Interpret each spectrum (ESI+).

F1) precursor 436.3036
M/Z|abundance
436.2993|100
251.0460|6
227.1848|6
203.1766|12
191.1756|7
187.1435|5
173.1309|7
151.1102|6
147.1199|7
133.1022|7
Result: Tentative composition C23H43NNaO5+. This ion alone may not settle the call. Retention time: 7.6 min.
Fragment ions: 436.2993 precursor; 151.1102 C8H16NaO+; 133.1022 C10H13+

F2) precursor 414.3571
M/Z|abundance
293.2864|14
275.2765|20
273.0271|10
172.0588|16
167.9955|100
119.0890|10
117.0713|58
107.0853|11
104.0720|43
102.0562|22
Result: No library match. No confident formula. Fragments with one fitting formula: 107.0853 C8H11+, 102.0562 C4H8NO2+. Retention time: 7.5 min.

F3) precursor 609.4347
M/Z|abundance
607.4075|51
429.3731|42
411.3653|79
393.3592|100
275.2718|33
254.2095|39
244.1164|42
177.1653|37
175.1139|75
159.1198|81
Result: Tentative composition C35H61O8+. This scan alone may not settle the call. Much of the strong signal is not assigned to this ion. Retention time: 7.6 min.

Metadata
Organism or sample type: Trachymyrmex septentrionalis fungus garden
Mass spectrometer: maXis
Study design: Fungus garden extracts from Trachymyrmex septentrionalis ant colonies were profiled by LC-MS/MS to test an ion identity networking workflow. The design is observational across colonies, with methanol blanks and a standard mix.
Preparation in this study: Fungus gardens extracted with dichloromethane:methanol 2:1; UltiMate 3000 UPLC, Kinetex C18 1.7 um 50x2.1 mm column, maXis Q-TOF, ESI positive.
Method: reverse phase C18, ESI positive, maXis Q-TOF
Latitude and longitude as deposited: 34.92 N, 79.35 W
Material: fungus garden
Extract: dichloromethane-methanol 2:1
Project: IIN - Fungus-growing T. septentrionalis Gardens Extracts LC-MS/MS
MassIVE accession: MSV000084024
